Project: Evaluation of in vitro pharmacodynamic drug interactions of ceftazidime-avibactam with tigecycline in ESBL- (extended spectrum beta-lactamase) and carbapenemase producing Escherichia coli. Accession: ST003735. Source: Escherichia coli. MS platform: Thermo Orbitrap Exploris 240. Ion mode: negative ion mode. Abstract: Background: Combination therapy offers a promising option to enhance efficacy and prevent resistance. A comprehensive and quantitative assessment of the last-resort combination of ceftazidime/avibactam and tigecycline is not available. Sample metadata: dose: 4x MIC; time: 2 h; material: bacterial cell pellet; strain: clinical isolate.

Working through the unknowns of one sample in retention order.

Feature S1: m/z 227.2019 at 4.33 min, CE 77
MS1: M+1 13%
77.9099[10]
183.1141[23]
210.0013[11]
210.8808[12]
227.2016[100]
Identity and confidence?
Ion formula C14H27O2-; adduct and structure open.

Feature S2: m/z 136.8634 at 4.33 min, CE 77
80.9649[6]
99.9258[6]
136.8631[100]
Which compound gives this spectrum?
Reads as inorganic or metal-containing ion. This scan alone may not settle the call. The spectrum may be mixed.

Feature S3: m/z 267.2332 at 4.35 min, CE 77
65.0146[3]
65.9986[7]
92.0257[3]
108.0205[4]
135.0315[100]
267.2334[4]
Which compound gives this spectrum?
Tentative composition C17H31O2-. Much of the strong signal is not assigned to this ion. The spectrum may be mixed.

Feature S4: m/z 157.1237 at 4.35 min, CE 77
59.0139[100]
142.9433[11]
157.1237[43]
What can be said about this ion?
Ion C9H17O2-, likely [M-H]- of C9H18O2; structure open. This scan alone may not settle the call. The spectrum may be mixed.
Peak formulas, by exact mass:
  157.1237: precursor
  59.0139: C2H3O2- loss of C7H14
Chance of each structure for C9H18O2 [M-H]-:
  3,5,5-trimethyl-hexanoic acid, CC(CC(=O)O)CC(C)(C)C: 0.16
  something else: 0.84

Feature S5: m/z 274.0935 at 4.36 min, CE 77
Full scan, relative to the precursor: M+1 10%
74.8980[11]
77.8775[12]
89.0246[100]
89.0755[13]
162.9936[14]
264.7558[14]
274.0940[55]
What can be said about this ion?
Tentative composition C11H16NO7-.
Peak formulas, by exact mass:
  274.0940: precursor
  89.0246: C3H5O3-
Chance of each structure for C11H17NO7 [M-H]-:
  CC(O)=NC1C2OCC(O2)C(O)C1OC(C)C(=O)O: 0.46
  CC(=O)NC1C2COC(O2)C(O)C1OC(C)C(=O)O: 0.05
  something else: 0.49

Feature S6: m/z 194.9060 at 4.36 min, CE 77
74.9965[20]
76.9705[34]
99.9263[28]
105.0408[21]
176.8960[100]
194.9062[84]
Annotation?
Reads as inorganic or metal-containing ion.

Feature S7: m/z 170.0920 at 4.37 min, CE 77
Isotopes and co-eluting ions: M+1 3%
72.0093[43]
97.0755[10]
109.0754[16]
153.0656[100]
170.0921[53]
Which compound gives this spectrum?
Mass differences fit NH3 to 153.0656.

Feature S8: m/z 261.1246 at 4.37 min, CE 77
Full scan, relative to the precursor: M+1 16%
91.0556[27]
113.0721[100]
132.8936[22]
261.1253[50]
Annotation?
Tentative composition C14H17N2O3-.
Peak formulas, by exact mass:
  261.1253: precursor
  113.0721: C5H9N2O-
  91.0556: C7H7-
Chance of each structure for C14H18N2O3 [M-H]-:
  Prolylyphenylalanine, O=C(O)C(Cc1ccccc1)NC(=O)C1CCCN1: 0.14
  something else: 0.86

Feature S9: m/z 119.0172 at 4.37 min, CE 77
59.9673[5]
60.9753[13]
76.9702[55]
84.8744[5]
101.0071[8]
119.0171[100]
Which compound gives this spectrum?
Tentative composition C4H7O2S-. Class: Sulfonyls.
Peak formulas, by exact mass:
  119.0171: precursor
  101.0071: C4H5OS- loss of H2O
  76.9702: CHO2S- loss of C3H6
  60.9753: CHOS- loss of C3H6O

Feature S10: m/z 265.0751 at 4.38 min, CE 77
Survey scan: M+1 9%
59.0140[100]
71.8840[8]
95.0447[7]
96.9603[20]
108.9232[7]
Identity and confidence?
Tentative composition C10H17O6S-.
Peak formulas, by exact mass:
  96.9603: HO4S-
  59.0140: C2H3O2-

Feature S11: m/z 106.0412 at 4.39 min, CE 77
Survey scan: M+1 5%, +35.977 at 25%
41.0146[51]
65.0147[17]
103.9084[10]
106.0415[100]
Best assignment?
Ion C5H4N3-, likely [M-H]- of C5H5N3; structure open.
Peak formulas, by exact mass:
  106.0415: precursor
  65.0147: C3HN2- loss of C2H3N

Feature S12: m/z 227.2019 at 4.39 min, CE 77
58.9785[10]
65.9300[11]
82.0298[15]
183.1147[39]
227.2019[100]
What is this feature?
Ion formula C14H27O2-; adduct and structure open. The spectrum may be mixed.

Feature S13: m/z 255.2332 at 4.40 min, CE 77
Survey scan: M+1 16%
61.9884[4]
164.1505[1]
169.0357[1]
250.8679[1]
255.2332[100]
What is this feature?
Ion formula C16H31O2-; adduct and structure open.

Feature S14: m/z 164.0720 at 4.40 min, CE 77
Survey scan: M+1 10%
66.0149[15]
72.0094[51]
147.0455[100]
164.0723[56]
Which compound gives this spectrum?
Ion C9H10NO2-, likely [M-H]- of C9H11NO2; structure open.
Peak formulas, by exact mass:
  164.0723: precursor
  147.0455: C9H7O2- loss of NH3
  72.0094: C2H2NO2- loss of C7H8
Chance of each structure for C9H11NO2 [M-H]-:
  Phenylalanine, NC(Cc1ccccc1)C(=O)O: 0.36
  something else: 0.64

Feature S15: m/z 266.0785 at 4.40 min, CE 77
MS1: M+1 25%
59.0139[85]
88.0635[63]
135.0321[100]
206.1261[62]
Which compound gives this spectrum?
Tentative composition C10H17O6S-. The selected precursor is its M+1 isotope peak.

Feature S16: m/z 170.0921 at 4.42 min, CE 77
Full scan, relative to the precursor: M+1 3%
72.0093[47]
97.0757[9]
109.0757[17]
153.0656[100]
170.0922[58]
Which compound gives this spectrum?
Mass differences fit NH3 to 153.0656.

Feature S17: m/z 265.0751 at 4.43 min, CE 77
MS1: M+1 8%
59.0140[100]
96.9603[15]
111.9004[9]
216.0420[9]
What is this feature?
Tentative composition C10H17O6S-.
Peak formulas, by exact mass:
  96.9603: HO4S-
  59.0140: C2H3O2-

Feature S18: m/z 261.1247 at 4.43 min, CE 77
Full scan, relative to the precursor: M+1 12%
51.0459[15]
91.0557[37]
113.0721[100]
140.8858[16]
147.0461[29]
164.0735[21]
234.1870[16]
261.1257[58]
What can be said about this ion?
Ion formula C14H17N2O3-; adduct and structure open. This scan alone may not settle the call.
Peak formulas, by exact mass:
  261.1257: precursor
  147.0461: C9H7O2-
  113.0721: C5H9N2O-
  91.0557: C7H7-

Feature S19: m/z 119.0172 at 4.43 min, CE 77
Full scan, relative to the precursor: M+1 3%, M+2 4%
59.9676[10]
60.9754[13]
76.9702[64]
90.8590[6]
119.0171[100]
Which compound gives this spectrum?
Tentative composition C4H7O2S-. Class: Sulfonyls.
Peak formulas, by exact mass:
  119.0171: precursor
  76.9702: CHO2S- loss of C3H6
  60.9754: CHOS- loss of C3H6O
